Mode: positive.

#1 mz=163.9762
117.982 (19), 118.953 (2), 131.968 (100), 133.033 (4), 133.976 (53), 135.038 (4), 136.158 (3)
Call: Likely inorganic or metal-containing ion. This scan alone may not settle the call. (p = 0.66). tR 18.2 min.

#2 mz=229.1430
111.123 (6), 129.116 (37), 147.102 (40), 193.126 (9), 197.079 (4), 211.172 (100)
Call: Composition C12H21O4+; not identified further. This scan alone may not settle the call. Some main peaks are unassigned, so the spectrum may be mixed. tR 18.3 min.

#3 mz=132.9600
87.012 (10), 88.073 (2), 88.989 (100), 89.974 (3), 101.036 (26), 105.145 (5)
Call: Likely inorganic or metal-containing ion. This scan alone may not settle the call. (p = 0.78). tR 18.3 min.

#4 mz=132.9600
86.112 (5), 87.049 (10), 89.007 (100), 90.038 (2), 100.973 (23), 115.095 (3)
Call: Likely inorganic or metal-containing ion. This scan alone may not settle the call. (p = 0.78). tR 18.3 min.

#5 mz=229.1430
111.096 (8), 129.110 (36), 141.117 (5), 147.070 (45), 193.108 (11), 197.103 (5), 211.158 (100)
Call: Composition C12H21O4+; not identified further. This scan alone may not settle the call. Some main peaks are unassigned, so the spectrum may be mixed. tR 18.3 min.

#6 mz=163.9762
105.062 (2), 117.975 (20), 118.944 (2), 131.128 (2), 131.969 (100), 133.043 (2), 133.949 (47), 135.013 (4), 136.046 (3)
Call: Likely inorganic or metal-containing ion. This scan alone may not settle the call. (p = 0.65). tR 18.3 min.

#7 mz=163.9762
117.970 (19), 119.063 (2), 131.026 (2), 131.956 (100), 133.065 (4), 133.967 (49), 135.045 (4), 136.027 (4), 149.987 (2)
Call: Likely inorganic or metal-containing ion. This scan alone may not settle the call. (p = 0.71). tR 18.3 min.

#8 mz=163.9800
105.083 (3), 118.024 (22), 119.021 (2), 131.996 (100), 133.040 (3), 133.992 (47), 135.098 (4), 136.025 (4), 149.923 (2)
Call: Likely inorganic or metal-containing ion. This scan alone may not settle the call. (p = 0.78). tR 18.3 min.

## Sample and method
Instrument: LTQ Orbitrap Velos (Thermo Scientific)
Run type: pooled QC
Project: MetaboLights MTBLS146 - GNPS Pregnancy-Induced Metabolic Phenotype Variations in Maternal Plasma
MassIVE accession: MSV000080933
